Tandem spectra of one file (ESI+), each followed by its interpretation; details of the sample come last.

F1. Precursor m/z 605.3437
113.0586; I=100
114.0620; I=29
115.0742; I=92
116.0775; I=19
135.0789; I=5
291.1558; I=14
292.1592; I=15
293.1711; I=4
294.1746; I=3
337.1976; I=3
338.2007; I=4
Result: By mass alone: 115.0742 C6H11O2+, 113.0586 C6H9O2+. Observed at 358 s.

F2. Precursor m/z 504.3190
263.0439; I=24 (C13H12O4P+)
319.1060; I=45 (C17H20O4P+ (C12H27N lost))
375.1683; I=100 (C21H28O4P+ (C8H19N lost))
431.2302; I=43 (C25H36O4P+ (C4H11N lost))
487.2924; I=24 (C29H44O4P+ (NH3 lost))
Result: [M+NH4]+ of C29H43O4P; best candidate, uncertain: CC(C)(C)c1cc2c(c(C(C)(C)C)c1)OP(=O)(O)Oc1c(cc(C(C)(C)C)cc1C(C)(C)C)C2. Observed at 360 s.
Candidates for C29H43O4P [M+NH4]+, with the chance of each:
CC(C)(C)c1cc2c(c(C(C)(C)C)c1)OP(=O)(O)Oc1c(cc(C(C)(C)C)cc1C(C)(C)C)C2 0.63
something else 0.37

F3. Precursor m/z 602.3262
113.0586; I=100 (C6H9O2+)
291.1560; I=28 (C17H23O4+)
335.1819; I=10 (C19H27O5+)
Result: [M+NH4]+ of C33H44O9; best candidate, uncertain: C=C(C)C(=O)OCCOCCOCCOc1ccc(C(C)(C)c2ccc(OCCOCCOC(=O)C(=C)C)cc2)cc1. Observed at 362 s.
Candidates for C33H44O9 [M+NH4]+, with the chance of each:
C=C(C)C(=O)OCCOCCOCCOc1ccc(C(C)(C)c2ccc(OCCOCCOC(=O)C(=C)C)cc2)cc1 0.68
something else 0.32

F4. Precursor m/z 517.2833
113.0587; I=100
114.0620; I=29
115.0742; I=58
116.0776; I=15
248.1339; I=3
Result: By mass alone: 115.0742 C6H11O2+, 113.0587 C6H9O2+. Observed at 364 s.

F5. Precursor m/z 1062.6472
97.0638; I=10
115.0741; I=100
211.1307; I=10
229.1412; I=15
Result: By mass alone: 115.0741 C6H11O2+, 97.0638 C6H9O+. Observed at 365 s.

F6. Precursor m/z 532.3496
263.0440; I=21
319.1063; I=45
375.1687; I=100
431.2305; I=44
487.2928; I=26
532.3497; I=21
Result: Precursor loses C2H7N to 487.2928. Tentative formulas, best first: C31H51NO4P+, score 0.41. Observed at 367 s.

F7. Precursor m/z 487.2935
263.0441; I=35 (C13H12O4P+)
319.1061; I=47 (C17H20O4P+ (C12H24 lost))
375.1685; I=100 (C21H28O4P+ (C8H16 lost))
431.2303; I=20 (C25H36O4P+ (C4H8 lost))
Result: [M+H]+ of C29H43O4P; best candidate, uncertain: CC(C)(C)c1cc2c(c(C(C)(C)C)c1)OP(=O)(O)Oc1c(cc(C(C)(C)C)cc1C(C)(C)C)C2. Observed at 367 s.
Candidates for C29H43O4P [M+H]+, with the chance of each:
CC(C)(C)c1cc2c(c(C(C)(C)C)c1)OP(=O)(O)Oc1c(cc(C(C)(C)C)cc1C(C)(C)C)C2 0.54
CC(C)(C)c1ccc2c(C(C)(C)C)c1Cc1c(C(C)(C)C)ccc(c1C(C)(C)C)OP(=O)(O)O2 0.04
COP1(=O)Oc2c(cc(C(C)(C)C)cc2C(C)(C)C)-c2cc(C(C)(C)C)cc(C(C)(C)C)c2O1 0.04
CC(C)(C)c1cc2c(c(C(C)(C)C)c1)Cc1c(cc(C(C)(C)C)cc1C(C)(C)C)OP(=O)(O)O2 0.04
something else 0.34

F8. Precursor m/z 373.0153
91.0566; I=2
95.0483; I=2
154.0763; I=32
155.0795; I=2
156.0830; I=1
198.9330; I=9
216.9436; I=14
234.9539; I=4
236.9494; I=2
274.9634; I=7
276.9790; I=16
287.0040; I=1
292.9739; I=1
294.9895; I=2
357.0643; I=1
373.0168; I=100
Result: Likely inorganic or metal-containing ion. Observed at 368 s.

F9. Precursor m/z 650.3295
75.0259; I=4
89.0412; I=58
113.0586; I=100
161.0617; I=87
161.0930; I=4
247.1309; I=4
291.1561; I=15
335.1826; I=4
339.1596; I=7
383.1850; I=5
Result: Tentative formulas, best first: C34H52NO9S+, score 0.63. Under C34H52NO9S+: fragment formulas: 383.1850 C20H31O5S+, 339.1596 C18H27O4S+, 335.1826 C19H27O5+, 291.1561 C17H23O4+, 247.1309 C15H19O3+, 161.0617 C7H13O2S+, 113.0586 C6H9O2+, 89.0412 C4H9S+. Observed at 369 s.

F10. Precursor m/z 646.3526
113.0585; I=97 (C6H9O2+)
123.1155; I=6 (C9H15+)
164.0690; I=17 (C9H10NO2+)
192.0999; I=100 (C11H14NO2+)
600.3109; I=8 (C33H46NO9+ (C2H6O lost))
618.3211; I=14 (C33H48NO10+ (C2H4 lost))
646.3522; I=48 (C35H52NO10+ precursor)
Result: The ion is C35H52NO10+. Likely class: Benzene and substituted derivatives. A better scan would help confirm this. Observed at 371 s.

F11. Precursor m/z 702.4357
97.0639; I=10 (C6H9O+)
115.0742; I=100 (C6H11O2+)
211.1308; I=9 (C12H19O3+)
229.1413; I=17 (C12H21O4+)
343.2083; I=3
Result: [2M+NH4]+ of C18H30O6; a weak lead is tributyl (Z)-prop-1-ene-1,2,3-tricarboxylate, CCCCOC(=O)C=C(CC(=O)OCCCC)C(=O)OCCCC or something close to it. Another ion of the same compound would help confirm this. Observed at 372 s.

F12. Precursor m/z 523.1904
121.0273; I=50 (C7H5O2+)
139.0377; I=27 (C7H7O3+)
147.0790; I=4 (C10H11O+)
151.0375; I=4
175.0738; I=14 (C11H11O2+)
193.0841; I=100 (C11H13O3+)
Result: Ion formula probably C29H31O9+. Another ion of the same compound would help confirm this. Observed at 377 s.

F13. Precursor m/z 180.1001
108.0797; I=7 (C7H10N+ (C3H4O2 lost))
120.0432; I=5 (C7H6NO+ (C3H8O lost))
134.0587; I=9 (C8H8NO+ (C2H6O lost))
137.0458; I=26 (C7H7NO2+•)
152.0692; I=100 (C8H10NO2+ (C2H4 lost))
165.0769; I=24 (C9H11NO2+•)
180.1001; I=100 (C10H14NO2+ precursor)
Result: [M+H]+ of C10H13NO2; best candidate, uncertain: ethyl 4-(methylamino)benzoate, CCOC(=O)c1ccc(NC)cc1. Observed at 382 s.
Candidates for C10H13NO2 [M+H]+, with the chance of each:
ethyl 4-(methylamino)benzoate, CCOC(=O)c1ccc(NC)cc1 0.54
something else 0.46

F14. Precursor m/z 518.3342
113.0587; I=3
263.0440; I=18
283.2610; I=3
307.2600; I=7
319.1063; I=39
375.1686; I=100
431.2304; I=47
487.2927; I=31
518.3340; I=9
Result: Precursor loses CH5N to 487.2927. Tentative formulas, best first: C30H49NO4P+, score 0.38. Observed at 383 s.

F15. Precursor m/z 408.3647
85.1005; I=8 (C6H13+)
89.0589; I=100
107.0695; I=8 (C4H11O3+)
133.0846; I=47
151.0953; I=9 (C6H15O4+)
167.0897; I=6 (C6H15O5+)
177.1106; I=10
195.1209; I=100 (C8H19O5+)
Result: [M+NH4]+ of C22H46O5; a weak lead is 2-[2-[2-(2-tetradecoxyethoxy)ethoxy]ethoxy]ethanol, CCCCCCCCCCCCCCOCCOCCOCCOCCO or something close to it. Observed at 384 s.
Candidates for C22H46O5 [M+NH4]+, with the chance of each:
2-[2-[2-(2-tetradecoxyethoxy)ethoxy]ethoxy]ethanol, CCCCCCCCCCCCCCOCCOCCOCCOCCO 0.63
something else 0.37

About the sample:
Source: Homo sapiens
MS platform: Q Exactive
Sample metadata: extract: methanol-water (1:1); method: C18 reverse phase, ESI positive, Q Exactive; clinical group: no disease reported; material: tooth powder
Project: phase2 1000 teeth
